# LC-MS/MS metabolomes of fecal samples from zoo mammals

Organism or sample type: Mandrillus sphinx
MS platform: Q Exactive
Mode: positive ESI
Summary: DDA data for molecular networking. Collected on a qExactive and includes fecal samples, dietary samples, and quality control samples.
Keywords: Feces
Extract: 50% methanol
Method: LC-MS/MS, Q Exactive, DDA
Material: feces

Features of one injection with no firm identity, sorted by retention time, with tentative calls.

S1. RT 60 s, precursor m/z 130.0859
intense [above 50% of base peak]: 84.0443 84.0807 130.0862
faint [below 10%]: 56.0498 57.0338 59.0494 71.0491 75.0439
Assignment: Main product ions: 84.0807 C5H10N+, 84.0443 C4H6NO+, 71.0491 C4H7O+, 57.0338 C3H5O+, 56.0498 C3H6N+. Tentatively Pipecolic acid, O=C(O)C1CCCCN1 (C6H11NO2, [M+H]+). Class: Carboxylic acids and derivatives. (p = 0.70).
Structure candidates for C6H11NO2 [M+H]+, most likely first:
Pipecolic acid, O=C(O)C1CCCCN1 (70%)
something else (30%)

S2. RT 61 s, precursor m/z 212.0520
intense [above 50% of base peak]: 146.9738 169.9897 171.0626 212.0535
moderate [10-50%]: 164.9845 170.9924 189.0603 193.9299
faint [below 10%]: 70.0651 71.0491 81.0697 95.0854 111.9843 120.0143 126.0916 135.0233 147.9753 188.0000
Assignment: Composition C7H11NNaO5+; not identified further. Another ion of the same compound would help confirm this. Some main peaks are unassigned, so the spectrum may be mixed.

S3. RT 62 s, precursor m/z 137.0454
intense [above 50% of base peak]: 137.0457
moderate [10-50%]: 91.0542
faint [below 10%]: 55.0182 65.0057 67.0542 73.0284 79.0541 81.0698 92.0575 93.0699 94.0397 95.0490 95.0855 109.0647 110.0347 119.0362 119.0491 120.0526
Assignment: Fragment formulas: 94.0397 C4H4N3+, 55.0182 C3H3O+. Composition C5H5N4O+; not identified further.

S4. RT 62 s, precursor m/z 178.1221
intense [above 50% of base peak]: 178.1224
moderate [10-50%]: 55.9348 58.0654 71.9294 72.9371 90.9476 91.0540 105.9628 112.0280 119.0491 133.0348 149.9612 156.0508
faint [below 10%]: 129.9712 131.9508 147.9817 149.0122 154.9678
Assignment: Composition C11H16NO+; not identified further. Some main peaks are unassigned, so the spectrum may be mixed.

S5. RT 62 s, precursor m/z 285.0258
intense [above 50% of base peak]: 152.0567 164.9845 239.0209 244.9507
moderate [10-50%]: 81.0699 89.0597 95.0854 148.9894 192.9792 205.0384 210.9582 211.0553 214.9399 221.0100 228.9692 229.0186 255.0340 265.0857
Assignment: Probably not a sample metabolite as such: iron adduct ion, FeC7H17O8+. This scan alone may not settle the call. (p = 0.74)

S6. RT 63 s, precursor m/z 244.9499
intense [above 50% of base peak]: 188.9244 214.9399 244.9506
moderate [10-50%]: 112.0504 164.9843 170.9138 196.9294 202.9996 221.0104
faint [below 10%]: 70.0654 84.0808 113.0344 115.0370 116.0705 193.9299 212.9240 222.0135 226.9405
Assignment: Reads as inorganic or metal-containing ion. (p = 0.80)

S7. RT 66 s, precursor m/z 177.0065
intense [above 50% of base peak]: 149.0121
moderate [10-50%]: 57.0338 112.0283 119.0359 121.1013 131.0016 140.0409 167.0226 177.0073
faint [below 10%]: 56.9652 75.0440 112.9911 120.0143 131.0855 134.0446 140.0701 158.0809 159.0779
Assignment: Reads as metal adduct ion. (p = 0.84)

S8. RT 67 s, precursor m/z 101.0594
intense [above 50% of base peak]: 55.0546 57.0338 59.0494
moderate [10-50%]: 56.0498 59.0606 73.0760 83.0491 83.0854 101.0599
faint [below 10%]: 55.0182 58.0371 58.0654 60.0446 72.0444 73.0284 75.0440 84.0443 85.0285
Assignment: C5H9O2+; most likely C5H8O2 as [M+H]+. No structure assigned. (p = 0.84).
Structure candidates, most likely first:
3-Hydroxy-2-methyl-[S-(R,R)]-butanoic acid, CC(O)C(C)C(=O)O as [M+H-H2O]+ (7%)
5-valerolactone, O=C1CCCCO1 as [M+H]+ (5%)
CCC(=O)C(C)=O as [M+H]+ (4%)
Coffee furanone, CC1OCCC1=O as [M+H]+ (3%)
something else (81%)

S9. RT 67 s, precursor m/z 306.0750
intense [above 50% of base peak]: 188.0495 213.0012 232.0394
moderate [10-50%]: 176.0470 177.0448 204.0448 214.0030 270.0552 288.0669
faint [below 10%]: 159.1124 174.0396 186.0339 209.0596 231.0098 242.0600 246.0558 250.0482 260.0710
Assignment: Neutral losses: 2 H2O to 270.0552. By mass alone: 159.1124 C7H15N2O2+.

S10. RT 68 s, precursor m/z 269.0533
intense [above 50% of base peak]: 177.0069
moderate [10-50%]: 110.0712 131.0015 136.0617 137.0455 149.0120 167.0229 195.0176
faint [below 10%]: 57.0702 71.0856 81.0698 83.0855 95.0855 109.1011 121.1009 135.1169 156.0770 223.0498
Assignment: Reads as metal adduct ion. (p = 0.77)

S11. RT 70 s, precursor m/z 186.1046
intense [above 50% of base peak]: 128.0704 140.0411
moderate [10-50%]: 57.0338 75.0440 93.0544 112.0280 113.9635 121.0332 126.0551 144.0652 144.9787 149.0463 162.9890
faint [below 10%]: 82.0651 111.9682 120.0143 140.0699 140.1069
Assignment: Unassigned.

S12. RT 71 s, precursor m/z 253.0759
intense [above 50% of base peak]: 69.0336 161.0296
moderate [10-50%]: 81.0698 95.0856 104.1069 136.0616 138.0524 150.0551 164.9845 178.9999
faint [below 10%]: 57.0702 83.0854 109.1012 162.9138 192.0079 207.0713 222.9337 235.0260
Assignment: By mass alone: 95.0856 C7H11+, 81.0698 C6H9+, 69.0336 C4H5O+.

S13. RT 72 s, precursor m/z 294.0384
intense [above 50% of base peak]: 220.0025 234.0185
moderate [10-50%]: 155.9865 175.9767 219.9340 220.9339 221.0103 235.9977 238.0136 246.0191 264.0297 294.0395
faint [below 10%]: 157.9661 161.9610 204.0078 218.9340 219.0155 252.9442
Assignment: Neutral losses: CH2O to 264.0297, C2H4O2 to 234.0185.

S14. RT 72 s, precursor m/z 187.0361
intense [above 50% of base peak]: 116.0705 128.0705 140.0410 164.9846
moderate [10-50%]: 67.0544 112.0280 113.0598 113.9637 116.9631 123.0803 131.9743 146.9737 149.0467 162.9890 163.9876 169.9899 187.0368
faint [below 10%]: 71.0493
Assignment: By mass alone: 67.0544 C5H7+.

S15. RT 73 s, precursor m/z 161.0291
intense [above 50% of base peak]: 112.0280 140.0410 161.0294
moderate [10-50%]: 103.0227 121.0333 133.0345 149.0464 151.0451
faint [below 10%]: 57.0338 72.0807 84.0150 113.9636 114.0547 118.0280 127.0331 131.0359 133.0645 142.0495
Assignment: Probably not a sample metabolite as such: magnesium adduct ion, MgC5H8NO2Na+. (p = 0.67)

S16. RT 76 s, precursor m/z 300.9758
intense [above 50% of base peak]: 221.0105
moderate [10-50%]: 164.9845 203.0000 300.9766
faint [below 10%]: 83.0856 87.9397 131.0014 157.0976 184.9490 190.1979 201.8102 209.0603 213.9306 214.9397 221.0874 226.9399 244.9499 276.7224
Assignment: Neutral losses: HPO3 to 221.0105, H3PO4 to 203.0000.

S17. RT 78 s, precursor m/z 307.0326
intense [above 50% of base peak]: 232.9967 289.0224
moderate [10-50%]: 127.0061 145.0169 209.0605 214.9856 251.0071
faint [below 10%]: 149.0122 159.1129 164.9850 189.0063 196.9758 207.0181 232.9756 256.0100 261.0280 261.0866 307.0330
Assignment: Reads as metal adduct ion. (p = 0.63)

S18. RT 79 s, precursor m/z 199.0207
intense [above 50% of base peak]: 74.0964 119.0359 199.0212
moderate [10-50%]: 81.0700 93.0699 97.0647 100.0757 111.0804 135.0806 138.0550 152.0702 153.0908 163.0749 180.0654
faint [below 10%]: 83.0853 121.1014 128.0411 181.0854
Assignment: C6H8NaO6+; most likely C6H8O6 as [M+Na]+. No structure assigned. Some main peaks are unassigned, so the spectrum may be mixed.

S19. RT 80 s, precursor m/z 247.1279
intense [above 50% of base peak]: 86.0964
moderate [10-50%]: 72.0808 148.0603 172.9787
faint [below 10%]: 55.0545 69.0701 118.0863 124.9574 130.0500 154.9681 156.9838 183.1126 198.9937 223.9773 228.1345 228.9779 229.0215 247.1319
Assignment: C10H19N2O5+; most likely C10H18N2O5 as [M+H]+. No structure assigned. Class: Carboxylic acids and derivatives. (p = 0.94).
Structure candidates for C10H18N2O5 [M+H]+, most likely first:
Ile-Asp, CCC(C)C(N)C(=O)NC(CC(=O)O)C(=O)O (13%)
Leu-Asp, CC(C)CC(N)C(=O)NC(CC(=O)O)C(=O)O (11%)
Asp-Ile, CCC(C)C(NC(=O)C(N)CC(=O)O)C(=O)O (7%)
something else (69%)

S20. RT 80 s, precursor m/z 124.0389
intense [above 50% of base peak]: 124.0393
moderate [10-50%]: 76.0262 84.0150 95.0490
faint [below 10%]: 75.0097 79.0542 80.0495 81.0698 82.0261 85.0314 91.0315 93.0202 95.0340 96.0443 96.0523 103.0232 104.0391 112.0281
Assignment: Assigned ions: 96.0443 C5H6NO+, 80.0495 C5H6N+. C6H6NO2+; most likely C6H5NO2 as [M+H]+. No structure assigned.

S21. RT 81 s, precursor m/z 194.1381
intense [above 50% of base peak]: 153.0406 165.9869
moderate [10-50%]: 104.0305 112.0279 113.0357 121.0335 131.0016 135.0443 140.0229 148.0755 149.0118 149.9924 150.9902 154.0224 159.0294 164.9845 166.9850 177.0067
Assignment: Best ion formula, uncertain: C8H20NO4+. Another ion of the same compound would help confirm this. Some main peaks are unassigned, so the spectrum may be mixed.

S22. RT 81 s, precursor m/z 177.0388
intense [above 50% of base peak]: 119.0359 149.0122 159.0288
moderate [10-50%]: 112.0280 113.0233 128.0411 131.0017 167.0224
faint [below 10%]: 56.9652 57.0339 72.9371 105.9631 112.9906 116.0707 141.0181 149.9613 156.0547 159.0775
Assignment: Composition C6H9O6+; not identified further. Another ion of the same compound would help confirm this. Some main peaks are unassigned, so the spectrum may be mixed.

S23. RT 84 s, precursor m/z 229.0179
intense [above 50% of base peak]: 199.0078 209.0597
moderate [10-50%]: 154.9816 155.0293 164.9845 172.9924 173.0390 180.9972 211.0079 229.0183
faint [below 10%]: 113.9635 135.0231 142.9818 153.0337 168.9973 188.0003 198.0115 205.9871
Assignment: Neutral losses: H2O to 211.0079, CH2O to 199.0078.

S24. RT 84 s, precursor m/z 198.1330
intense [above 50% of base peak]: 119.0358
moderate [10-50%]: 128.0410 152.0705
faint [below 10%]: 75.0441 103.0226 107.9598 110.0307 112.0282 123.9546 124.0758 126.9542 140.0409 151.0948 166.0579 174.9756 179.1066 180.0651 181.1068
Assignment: Composition C7H20NO5+; not identified further. This scan alone may not settle the call. Some main peaks are unassigned, so the spectrum may be mixed.

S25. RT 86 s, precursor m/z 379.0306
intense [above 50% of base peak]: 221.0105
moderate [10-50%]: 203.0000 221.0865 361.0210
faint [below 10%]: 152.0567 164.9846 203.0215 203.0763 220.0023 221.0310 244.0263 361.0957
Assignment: Tentative formulas, best first: C16H12ClN2O7+, score 0.12. Neutral losses: H2O to 361.0210, C6H8O6 to 203.0000.
